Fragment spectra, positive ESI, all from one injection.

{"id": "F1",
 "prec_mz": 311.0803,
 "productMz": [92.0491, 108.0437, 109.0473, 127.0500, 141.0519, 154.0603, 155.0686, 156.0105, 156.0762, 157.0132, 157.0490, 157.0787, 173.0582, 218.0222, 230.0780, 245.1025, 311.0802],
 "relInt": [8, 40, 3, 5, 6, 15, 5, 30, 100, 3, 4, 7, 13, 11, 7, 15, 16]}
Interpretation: [M+H]+ of C12H14N4O4S, probably Sulfadimethoxine, COc1cc(NS(=O)(=O)c2ccc(N)cc2)nc(OC)n1. Likely class: Benzene and substituted derivatives. Estimated probability 0.78. RT 231 s.
Ranked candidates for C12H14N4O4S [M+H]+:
- Sulfadimethoxine, COc1cc(NS(=O)(=O)c2ccc(N)cc2)nc(OC)n1 78%
- sulphamoprine, COc1cc(OC)nc(NS(=O)(=O)c2ccc(N)cc2)n1 9%
- Sulfadoxine, COc1ncnc(NS(=O)(=O)c2ccc(N)cc2)c1OC 5%
- not listed 8%
Peak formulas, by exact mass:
- m/z 92.0491 C6H6N+
- m/z 108.0437 C6H6NO+
- m/z 127.0500 C5H7N2O2+
- m/z 154.0603 C6H8N3O2+
- m/z 156.0105 C6H6NO2S+
- m/z 156.0762 C6H10N3O2+
- m/z 173.0582 C9H7N3O+•
- m/z 218.0222 C6H8N3O4S+
- m/z 245.1025 C12H13N4O2+
- m/z 311.0802 C12H15N4O4S+ (precursor)

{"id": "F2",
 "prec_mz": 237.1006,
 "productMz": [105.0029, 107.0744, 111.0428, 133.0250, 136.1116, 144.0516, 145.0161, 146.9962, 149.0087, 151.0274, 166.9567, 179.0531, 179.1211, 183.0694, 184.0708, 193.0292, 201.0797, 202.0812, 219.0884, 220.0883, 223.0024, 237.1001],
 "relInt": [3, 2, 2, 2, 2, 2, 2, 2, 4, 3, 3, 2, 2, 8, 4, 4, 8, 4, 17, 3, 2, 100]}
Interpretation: Precursor loses 2 H2O to 201.0797, 3 H2O to 183.0694. RT 308 s.

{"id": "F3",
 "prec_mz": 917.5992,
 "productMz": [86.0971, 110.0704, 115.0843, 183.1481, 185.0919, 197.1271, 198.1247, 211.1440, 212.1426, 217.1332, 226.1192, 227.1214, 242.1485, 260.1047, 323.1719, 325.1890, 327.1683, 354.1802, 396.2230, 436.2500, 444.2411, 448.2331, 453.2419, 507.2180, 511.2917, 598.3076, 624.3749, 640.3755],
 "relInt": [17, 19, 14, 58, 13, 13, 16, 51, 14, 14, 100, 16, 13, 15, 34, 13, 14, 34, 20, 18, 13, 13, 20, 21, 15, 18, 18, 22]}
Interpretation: Fragments with one fitting formula: 110.0704 C5H8N3+, 86.0971 C5H12N+. RT 313 s.

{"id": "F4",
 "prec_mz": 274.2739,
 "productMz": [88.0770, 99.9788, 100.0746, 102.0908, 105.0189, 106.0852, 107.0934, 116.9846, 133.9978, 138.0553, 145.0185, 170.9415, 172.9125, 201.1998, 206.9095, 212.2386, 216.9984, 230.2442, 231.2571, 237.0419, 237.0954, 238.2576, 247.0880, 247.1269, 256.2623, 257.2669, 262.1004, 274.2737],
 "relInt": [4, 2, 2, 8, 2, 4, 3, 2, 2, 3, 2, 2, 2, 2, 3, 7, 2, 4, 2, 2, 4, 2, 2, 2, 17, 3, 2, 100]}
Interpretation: Composition C16H36NO2+; not identified further. RT 319 s.

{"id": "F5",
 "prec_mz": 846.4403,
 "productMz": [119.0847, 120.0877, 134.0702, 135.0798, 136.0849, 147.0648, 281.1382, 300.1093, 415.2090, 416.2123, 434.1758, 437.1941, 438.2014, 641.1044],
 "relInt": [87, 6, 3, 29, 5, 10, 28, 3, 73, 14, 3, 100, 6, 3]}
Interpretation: Ion formula probably C48H64NO12+. Another ion of the same compound would help confirm this. Estimated probability 0.75. RT 349 s.
Peak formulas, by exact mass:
- m/z 119.0847 C9H11+
- m/z 135.0798 C9H11O+
- m/z 147.0648 C6H11O4+
- m/z 281.1382 C15H21O5+
- m/z 415.2090 C24H31O6+
- m/z 437.1941 C26H29O6+

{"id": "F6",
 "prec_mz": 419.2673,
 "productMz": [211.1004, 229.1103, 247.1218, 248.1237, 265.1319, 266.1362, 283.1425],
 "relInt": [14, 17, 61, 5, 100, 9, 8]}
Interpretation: Formula candidates: C27H35N2O2+ (score 0.23, explains 66%). RT 366 s.

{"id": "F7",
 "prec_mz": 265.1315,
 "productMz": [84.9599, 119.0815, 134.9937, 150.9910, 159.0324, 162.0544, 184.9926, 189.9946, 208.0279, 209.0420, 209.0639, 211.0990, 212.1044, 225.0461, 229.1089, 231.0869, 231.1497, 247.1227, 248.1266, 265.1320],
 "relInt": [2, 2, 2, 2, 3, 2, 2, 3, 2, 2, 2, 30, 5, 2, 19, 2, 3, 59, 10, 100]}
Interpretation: Precursor loses 2 H2O to 229.1089, 3 H2O to 211.0990. RT 368 s.

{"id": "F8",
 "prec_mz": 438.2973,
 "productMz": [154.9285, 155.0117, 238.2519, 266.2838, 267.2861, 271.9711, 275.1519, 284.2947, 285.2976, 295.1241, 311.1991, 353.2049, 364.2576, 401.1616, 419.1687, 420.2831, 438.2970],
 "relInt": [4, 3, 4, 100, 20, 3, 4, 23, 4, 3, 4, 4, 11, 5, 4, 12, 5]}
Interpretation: Likely the lipid LPE O-16:1 (C21H44NO6P, [M+H]+). This scan alone may not settle the call. Estimated probability 0.71. RT 400 s.
Peak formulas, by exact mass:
- m/z 266.2838 C18H36N+
- m/z 284.2947 C18H38NO+
- m/z 438.2970 C21H45NO6P+ (precursor)

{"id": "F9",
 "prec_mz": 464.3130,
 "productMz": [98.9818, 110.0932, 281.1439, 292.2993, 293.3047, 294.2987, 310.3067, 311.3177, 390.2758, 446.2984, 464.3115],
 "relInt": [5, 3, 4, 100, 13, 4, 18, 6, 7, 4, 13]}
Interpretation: Tentatively the lipid LPE O-18:2 (C23H46NO6P, [M+H]+). This scan alone may not settle the call. Estimated probability 0.61. RT 410 s.
Peak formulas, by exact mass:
- m/z 292.2993 C20H38N+
- m/z 390.2758 C20H41NO4P+
- m/z 464.3115 C23H47NO6P+ (precursor)

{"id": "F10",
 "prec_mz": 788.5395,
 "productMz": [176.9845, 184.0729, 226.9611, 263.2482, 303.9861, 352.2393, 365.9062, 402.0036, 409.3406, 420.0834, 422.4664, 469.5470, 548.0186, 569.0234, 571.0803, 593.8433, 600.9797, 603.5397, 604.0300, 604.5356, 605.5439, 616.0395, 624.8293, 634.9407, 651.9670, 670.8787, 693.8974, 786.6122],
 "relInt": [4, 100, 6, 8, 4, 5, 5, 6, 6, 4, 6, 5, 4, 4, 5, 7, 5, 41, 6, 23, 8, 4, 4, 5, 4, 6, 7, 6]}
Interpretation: C42H79NO10P+; most likely C42H78NO10P as [M+H]+. No structure assigned. This scan alone may not settle the call. Estimated probability 0.70. RT 412 s.
Peak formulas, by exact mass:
- m/z 184.0729 C5H15NO4P+

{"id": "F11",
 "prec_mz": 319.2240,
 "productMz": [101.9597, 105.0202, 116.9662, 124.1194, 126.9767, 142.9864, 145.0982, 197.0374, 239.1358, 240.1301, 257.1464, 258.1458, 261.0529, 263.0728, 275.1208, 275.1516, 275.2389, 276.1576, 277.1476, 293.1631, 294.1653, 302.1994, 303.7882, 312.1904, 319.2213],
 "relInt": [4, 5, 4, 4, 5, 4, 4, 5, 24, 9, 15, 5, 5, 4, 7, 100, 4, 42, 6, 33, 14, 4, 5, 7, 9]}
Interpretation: Composition C18H32NaO3+; not identified further. Another ion of the same compound would help confirm this. Much of the strong signal is not assigned to this ion. RT 419 s.

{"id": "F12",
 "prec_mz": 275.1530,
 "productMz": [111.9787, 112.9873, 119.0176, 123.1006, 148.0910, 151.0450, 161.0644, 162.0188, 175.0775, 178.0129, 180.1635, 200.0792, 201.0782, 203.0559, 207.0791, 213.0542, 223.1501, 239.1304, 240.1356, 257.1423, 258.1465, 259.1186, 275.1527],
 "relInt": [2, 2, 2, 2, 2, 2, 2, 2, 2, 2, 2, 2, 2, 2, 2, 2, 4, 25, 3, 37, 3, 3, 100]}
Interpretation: Precursor loses H2O to 257.1423, 2 H2O to 239.1304. RT 420 s.

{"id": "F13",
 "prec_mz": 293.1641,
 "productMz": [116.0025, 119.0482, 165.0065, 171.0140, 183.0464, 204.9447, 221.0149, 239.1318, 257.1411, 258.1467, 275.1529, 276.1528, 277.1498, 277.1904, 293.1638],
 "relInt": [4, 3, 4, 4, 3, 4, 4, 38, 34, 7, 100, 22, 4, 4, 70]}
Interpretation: Precursor loses H2O to 275.1529, 3 H2O to 239.1318. RT 420 s.

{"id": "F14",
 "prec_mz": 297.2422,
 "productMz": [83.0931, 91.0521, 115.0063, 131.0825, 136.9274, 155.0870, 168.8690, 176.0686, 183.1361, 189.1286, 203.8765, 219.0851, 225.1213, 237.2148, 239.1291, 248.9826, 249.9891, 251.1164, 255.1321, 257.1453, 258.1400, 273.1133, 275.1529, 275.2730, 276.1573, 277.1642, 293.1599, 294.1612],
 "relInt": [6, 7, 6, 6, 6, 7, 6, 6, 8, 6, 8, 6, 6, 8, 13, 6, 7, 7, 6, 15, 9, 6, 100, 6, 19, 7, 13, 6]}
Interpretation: Ion formula probably C18H33O3+. This scan alone may not settle the call. Much of the strong signal is not assigned to this ion. RT 425 s.

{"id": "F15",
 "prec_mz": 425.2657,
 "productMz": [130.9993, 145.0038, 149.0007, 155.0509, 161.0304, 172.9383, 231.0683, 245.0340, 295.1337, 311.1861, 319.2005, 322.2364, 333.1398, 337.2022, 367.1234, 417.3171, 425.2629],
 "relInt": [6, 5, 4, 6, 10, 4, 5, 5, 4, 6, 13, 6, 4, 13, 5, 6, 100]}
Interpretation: Ion formula probably C25H38NaO4+. Another ion of the same compound would help confirm this. RT 454 s.

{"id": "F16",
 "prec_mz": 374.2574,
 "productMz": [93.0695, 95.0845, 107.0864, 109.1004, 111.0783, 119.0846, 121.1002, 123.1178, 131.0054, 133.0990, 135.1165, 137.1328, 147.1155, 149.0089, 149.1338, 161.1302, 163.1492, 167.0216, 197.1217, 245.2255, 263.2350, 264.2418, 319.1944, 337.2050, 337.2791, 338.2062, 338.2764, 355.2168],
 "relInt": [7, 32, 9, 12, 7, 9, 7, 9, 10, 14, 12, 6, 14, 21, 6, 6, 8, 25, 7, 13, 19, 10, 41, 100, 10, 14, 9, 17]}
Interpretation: Fragments with one fitting formula: 137.1328 C10H17+, 135.1165 C10H15+, 121.1002 C9H13+, 119.0846 C9H11+, 109.1004 C8H13+, 95.0845 C7H11+, 93.0695 C7H9+. RT 459 s.

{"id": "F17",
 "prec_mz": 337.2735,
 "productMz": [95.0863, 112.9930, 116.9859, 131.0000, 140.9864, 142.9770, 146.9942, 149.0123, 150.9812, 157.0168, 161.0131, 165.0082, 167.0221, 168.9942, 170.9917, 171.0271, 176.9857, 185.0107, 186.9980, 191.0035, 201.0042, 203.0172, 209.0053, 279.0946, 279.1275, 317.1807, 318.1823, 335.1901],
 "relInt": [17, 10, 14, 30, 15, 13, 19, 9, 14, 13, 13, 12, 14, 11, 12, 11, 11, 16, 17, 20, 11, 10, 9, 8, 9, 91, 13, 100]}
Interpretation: Ion formula probably C21H37O3+. This scan alone may not settle the call. Much of the strong signal is not assigned to this ion. RT 461 s.

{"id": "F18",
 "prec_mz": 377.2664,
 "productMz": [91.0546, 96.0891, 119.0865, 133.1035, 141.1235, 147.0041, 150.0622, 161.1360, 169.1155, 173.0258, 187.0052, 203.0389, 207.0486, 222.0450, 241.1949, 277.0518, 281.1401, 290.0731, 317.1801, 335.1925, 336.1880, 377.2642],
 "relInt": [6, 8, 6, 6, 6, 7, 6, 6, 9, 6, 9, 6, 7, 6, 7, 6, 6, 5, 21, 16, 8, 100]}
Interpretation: Composition C21H38NaO4+; not identified further. Another ion of the same compound would help confirm this. RT 462 s.

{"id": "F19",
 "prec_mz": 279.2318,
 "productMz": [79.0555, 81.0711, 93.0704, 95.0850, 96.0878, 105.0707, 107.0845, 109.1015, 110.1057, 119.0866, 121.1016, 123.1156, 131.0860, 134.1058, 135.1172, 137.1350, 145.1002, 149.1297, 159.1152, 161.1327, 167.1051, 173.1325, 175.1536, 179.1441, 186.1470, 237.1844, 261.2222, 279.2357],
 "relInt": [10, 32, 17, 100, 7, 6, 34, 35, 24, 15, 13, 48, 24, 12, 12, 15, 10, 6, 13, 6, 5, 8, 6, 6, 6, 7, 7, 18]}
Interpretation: Likely the lipid FA 18:3 (C18H30O2, [M+H]+). Estimated probability 0.79. RT 462 s.
Peak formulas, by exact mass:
- m/z 93.0704 C7H9+
- m/z 95.0850 C7H11+
- m/z 107.0845 C8H11+
- m/z 109.1015 C8H13+
- m/z 121.1016 C9H13+
- m/z 131.0860 C10H11+
- m/z 135.1172 C10H15+
- m/z 145.1002 C11H13+
- m/z 161.1327 C12H17+
- m/z 237.1844 C15H25O2+
- m/z 261.2222 C18H29O+

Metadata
Organism or sample type: Homo sapiens
MS platform: maXis
Clinical group: healthy
Material: breast milk
Method: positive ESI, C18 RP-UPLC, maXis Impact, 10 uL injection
Extract: methanol-water (4:1)
